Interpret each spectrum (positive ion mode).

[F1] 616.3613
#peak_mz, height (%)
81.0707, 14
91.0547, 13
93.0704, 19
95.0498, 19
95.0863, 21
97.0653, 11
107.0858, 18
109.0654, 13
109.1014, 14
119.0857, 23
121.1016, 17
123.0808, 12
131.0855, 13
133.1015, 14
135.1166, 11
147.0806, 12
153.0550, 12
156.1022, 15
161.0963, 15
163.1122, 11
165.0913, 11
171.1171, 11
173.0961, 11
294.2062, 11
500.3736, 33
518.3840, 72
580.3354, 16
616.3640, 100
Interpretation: Mass differences fit H3PO4 to 518.3840. Formula candidates: C31H55NO9P+ (score 0.61, explains 95%). If right, neutral C31H54NO9P, [M+H]+. If C31H55NO9P+: fragments: 518.3840 C31H52NO5+, 294.2062 C17H28NO3+, 173.0961 C12H13O+, 171.1171 C13H15+, 165.0913 C10H13O2+, 163.1122 C11H15O+, 161.0963 C11H13O+, 156.1022 C8H14NO2+, 153.0550 C8H9O3+, 147.0806 C10H11O+, 135.1166 C10H15+, 133.1015 C10H13+, 131.0855 C10H11+, 123.0808 C8H11O+, 121.1016 C9H13+, 119.0857 C9H11+, 109.1014 C8H13+, 109.0654 C7H9O+, 107.0858 C8H11+, 97.0653 C6H9O+, 95.0863 C7H11+, 95.0498 C6H7O+, 93.0704 C7H9+, 91.0547 C7H7+, 81.0707 C6H9+. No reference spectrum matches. RT = 10.1 min

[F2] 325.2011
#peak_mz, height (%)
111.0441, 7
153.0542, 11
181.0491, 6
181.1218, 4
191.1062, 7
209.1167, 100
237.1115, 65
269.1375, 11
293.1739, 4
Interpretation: The ion is C18H29O5+. A better scan would help confirm this. RT = 10.1 min

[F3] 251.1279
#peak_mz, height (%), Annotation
149.0235, 100, C8H5O3+
177.0548, 15, C10H9O3+ (loss of C4H10O)
233.1535, 5, 
Interpretation: Likely formula C14H18O4 ([M+H]+, ion C14H19O4+). RT = 10.1 min.
Structure candidates for C14H18O4 [M+H]+, most likely first: 30% 2-O-butyl 1-O-ethyl benzene-1,2-dicarboxylate, CCCCOC(=O)c1ccccc1C(=O)OCC; 4% 1-O-ethyl 2-O-(2-methylpropyl) benzene-1,2-dicarboxylate, CCOC(=O)c1ccccc1C(=O)OCC(C)C; 66% something else

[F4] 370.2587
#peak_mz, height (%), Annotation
93.0705, 16, C7H9+
107.0860, 24, C8H11+
109.1016, 19, C8H13+
117.0550, 34, C5H9O3+
119.0860, 18, C9H11+
133.1009, 22, C10H13+
145.1014, 19, C11H13+
159.1170, 19, C12H15+
161.0966, 17, C11H13O+
171.1176, 16, C13H15+
173.1328, 16, C13H17+
187.1127, 27, C13H15O+
197.1327, 17, C15H17+
201.1277, 28, C14H17O+
209.1169, 66, C12H17O3+
229.1230, 30, 
233.1538, 18, 
237.1122, 100, 
243.1389, 24, 
257.1535, 18, C17H21O2+
261.1492, 46, 
269.1388, 36, C14H21O5+
285.1490, 18, 
289.1432, 32, 
293.1779, 32, 
321.1692, 35, 
325.2031, 27, C18H29O5+ (loss of C2H7N)
352.2333, 17, 
Interpretation: Tentative composition C20H36NO5+. RT = 10.1 min

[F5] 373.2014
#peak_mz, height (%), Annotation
81.0706, 32, C6H9+
93.0703, 33, C7H9+
95.0496, 30, C6H7O+
95.0861, 43, C7H11+
107.0859, 44, C8H11+
109.1015, 35, C8H13+
119.0856, 36, C9H11+
121.1015, 35, C9H13+
133.1012, 45, C10H13+
137.0962, 55, C9H13O+
143.0858, 29, C11H11+
145.1015, 35, C11H13+
157.1012, 36, C12H13+
159.1165, 34, C12H15+
171.1166, 31, C13H15+
175.1125, 31, C12H15O+
199.1115, 35, C14H15O+
225.1275, 31, C16H17O+
234.9754, 79, 
239.1447, 30, C17H19O+
267.1386, 32, C18H19O2+
281.1538, 38, C19H21O2+ (loss of C3H8O3)
299.1649, 33, C19H23O3+ (loss of C3H6O2)
313.1437, 34, C19H21O4+ (loss of C3H8O)
313.1802, 48, C20H25O3+ (loss of C2H4O2)
327.1964, 32, C21H27O3+ (loss of CH2O2)
341.1753, 59, C21H25O4+ (loss of CH4O)
373.2004, 100, precursor
Interpretation: The ion is C22H29O5+. RT = 10.1 min

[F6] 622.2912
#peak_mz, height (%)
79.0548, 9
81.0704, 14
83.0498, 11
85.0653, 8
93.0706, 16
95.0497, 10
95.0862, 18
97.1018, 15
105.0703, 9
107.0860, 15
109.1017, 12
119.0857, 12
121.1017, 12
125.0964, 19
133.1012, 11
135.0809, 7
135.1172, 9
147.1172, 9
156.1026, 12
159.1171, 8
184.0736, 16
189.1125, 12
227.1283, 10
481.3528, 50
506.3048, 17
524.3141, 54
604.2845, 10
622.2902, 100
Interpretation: Mass differences fit H2O to 604.2845, H3PO4 to 524.3141. Fragments with one fitting formula: 159.1171 C12H15+, 156.1026 C8H14NO2+, 147.1172 C11H15+, 135.1172 C10H15+, 135.0809 C9H11O+, 133.1012 C10H13+, 125.0964 C8H13O+, 121.1017 C9H13+, 119.0857 C9H11+, 109.1017 C8H13+, 107.0860 C8H11+, 105.0703 C8H9+, 97.1018 C7H13+, 95.0862 C7H11+, 95.0497 C6H7O+, 93.0706 C7H9+, 85.0653 C5H9O+, 83.0498 C5H7O+, 81.0704 C6H9+, 79.0548 C6H7+. No formula scored well. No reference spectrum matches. RT = 10.2 min

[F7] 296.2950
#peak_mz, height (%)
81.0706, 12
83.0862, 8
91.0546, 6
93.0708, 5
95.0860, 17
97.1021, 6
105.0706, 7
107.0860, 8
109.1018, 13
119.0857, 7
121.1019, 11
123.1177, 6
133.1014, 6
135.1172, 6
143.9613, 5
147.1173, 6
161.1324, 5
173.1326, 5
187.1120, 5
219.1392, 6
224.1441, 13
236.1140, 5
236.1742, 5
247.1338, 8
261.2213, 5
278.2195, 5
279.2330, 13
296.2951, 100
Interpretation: Tentative composition C19H38NO+. RT = 10.2 min

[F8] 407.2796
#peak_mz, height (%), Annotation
79.0550, 23, C6H7+
81.0706, 46, C6H9+
83.0499, 55, C5H7O+
93.0703, 36, C7H9+
95.0497, 56, C6H7O+
95.0860, 46, C7H11+
105.0703, 25, C8H9+
107.0860, 43, C8H11+
109.0652, 40, C7H9O+
109.1017, 100, C8H13+
119.0859, 38, C9H11+
121.0653, 23, C8H9O+
121.1016, 48, C9H13+
123.1171, 24, C9H15+
133.1014, 35, C10H13+
135.1174, 33, C10H15+
145.1012, 36, C11H13+
147.0809, 25, C10H11O+
147.1172, 23, C11H15+
151.1123, 27, C10H15O+
157.1011, 30, C12H13+
159.1170, 43, C12H15+
171.1169, 25, C13H15+
187.1119, 27, C13H15O+
193.1589, 27, C13H21O+
227.1433, 22, 
255.1394, 27, 
375.2202, 28, 
Interpretation: Likely formula C24H38O5 ([M+H]+, ion C24H39O5+). RT = 10.2 min

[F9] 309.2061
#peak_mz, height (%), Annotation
81.0707, 11, C6H9+
85.0290, 20, C4H5O2+
87.0447, 12, C4H7O2+
93.0705, 9, C7H9+
95.0864, 11, C7H11+
98.9848, 8, 
109.1017, 11, C8H13+
115.0394, 100, C5H7O3+
119.0857, 11, C9H11+
121.1016, 13, C9H13+
133.1014, 21, C10H13+
137.0599, 10, C8H9O2+
147.1170, 12, C11H15+
157.1011, 8, C12H13+
159.1173, 8, C12H15+
161.0962, 11, C11H13O+
165.0552, 11, C9H9O3+
171.1167, 8, 
175.1120, 34, C12H15O+
177.1275, 11, C12H17O+
193.1225, 24, C12H17O2+
203.1068, 16, 
217.1227, 8, 
221.1171, 79, C13H17O3+ (loss of C5H12O)
235.1131, 10, 
249.1277, 25, 
253.1433, 26, C14H21O4+ (loss of C4H8)
259.1692, 9, C17H23O2+ (loss of CH6O2)
Interpretation: Likely formula C18H28O4 ([M+H]+, ion C18H29O4+). RT = 10.2 min

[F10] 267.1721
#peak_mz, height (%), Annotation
95.0862, 4, C7H11+
98.9847, 100, H4O4P+
155.0473, 5, C4H12O4P+
155.0705, 8, 
193.1224, 5, 
207.1007, 6, 
211.1325, 17, 
235.0961, 5, 
235.1693, 6, 
267.1748, 4, precursor
Interpretation: Likely Tributyl phosphate, CCCCOP(=O)(OCCCC)OCCCC (C12H27O4P, [M+H]+). Class: Organic phosphoric acids and derivatives. RT = 10.2 min.
Structure candidates for C12H27O4P [M+H]+, most likely first: 71% Tributyl phosphate, CCCCOP(=O)(OCCCC)OCCCC; 6% Triisobutyl phosphate, CC(C)COP(=O)(OCC(C)C)OCC(C)C; 3% tritert-butyl phosphate, CC(C)(C)OP(=O)(OC(C)(C)C)OC(C)(C)C; 20% something else

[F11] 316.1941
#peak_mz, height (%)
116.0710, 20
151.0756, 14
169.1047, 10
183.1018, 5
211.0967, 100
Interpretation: The ion is C16H30NO3S+. A better scan would help confirm this. Some main peaks are unassigned, so the spectrum may be mixed. RT = 10.3 min

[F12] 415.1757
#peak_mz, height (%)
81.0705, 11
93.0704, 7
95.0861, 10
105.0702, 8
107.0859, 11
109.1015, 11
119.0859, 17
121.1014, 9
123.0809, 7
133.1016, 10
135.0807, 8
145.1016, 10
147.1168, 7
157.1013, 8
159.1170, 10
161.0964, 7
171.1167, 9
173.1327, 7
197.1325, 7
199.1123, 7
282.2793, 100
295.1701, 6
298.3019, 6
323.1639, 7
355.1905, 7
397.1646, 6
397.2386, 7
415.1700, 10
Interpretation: Tentative composition C23H27O7+. A better scan would help confirm this. Some main peaks are unassigned, so the spectrum may be mixed. RT = 10.3 min

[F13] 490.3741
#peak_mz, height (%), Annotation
104.1075, 82, C5H14NO+
132.1022, 16, C6H14NO2+
490.3734, 100, precursor
Interpretation: [M+H]+ of C26H51NO7; a weak lead is LDGCC 16:0, CCCCCCCCCCCCCCCC(=O)OCC(O)COC(OCC[N+](C)(C)C)C(=O)[O-] or something close to it. RT = 10.3 min.
Structure candidates for C26H51NO7 [M+H]+, most likely first: 69% LDGCC 16:0, CCCCCCCCCCCCCCCC(=O)OCC(O)COC(OCC[N+](C)(C)C)C(=O)[O-]; 31% something else

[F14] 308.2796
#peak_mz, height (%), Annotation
85.1018, 19, C6H13+
89.0603, 95, 
107.0708, 6, C4H11O3+
133.0861, 20, 
151.0966, 100, C6H15O4+
291.2530, 7, C16H35O4+ (loss of NH3)
Interpretation: [M+NH4]+ of C16H34O4; a weak lead is 2-[2-(2-decoxyethoxy)ethoxy]ethanol, CCCCCCCCCCOCCOCCOCCO or something close to it. RT = 10.3 min.
Structure candidates for C16H34O4 [M+NH4]+, most likely first: 56% 2-[2-(2-decoxyethoxy)ethoxy]ethanol, CCCCCCCCCCOCCOCCOCCO; 11% 2-[2-[2-(8-methylnonoxy)ethoxy]ethoxy]ethanol, CC(C)CCCCCCCOCCOCCOCCO; 33% something else

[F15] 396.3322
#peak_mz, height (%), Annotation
85.1018, 24, C6H13+
89.0603, 100, C4H9O2+
133.0861, 51, C6H13O3+
151.0967, 4, C6H15O4+
177.1123, 9, C8H17O4+
229.2165, 6, 
239.1491, 20, C10H23O6+
379.3057, 26, C20H43O6+ (loss of NH3)
Interpretation: [M+NH4]+ of C20H42O6; a weak lead is 2-[2-[2-[2-(2-decoxyethoxy)ethoxy]ethoxy]ethoxy]ethanol, CCCCCCCCCCOCCOCCOCCOCCOCCO or something close to it. RT = 10.3 min.
Structure candidates for C20H42O6 [M+NH4]+, most likely first: 52% 2-[2-[2-[2-(2-decoxyethoxy)ethoxy]ethoxy]ethoxy]ethanol, CCCCCCCCCCOCCOCCOCCOCCOCCO; 6% CCCCC(C)CCCCOCCOCCOCCOCCOCCO; 5% CCCCCCC(C)CCOCCOCCOCCOCCOCCO; 4% CC(C)CCCCCCCOCCOCCOCCOCCOCCO; 4% CCCCCC(C)CCCOCCOCCOCCOCCOCCO; 29% something else

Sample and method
Source given for the study: environmental samples
Instrument: Q Exactive
Preparation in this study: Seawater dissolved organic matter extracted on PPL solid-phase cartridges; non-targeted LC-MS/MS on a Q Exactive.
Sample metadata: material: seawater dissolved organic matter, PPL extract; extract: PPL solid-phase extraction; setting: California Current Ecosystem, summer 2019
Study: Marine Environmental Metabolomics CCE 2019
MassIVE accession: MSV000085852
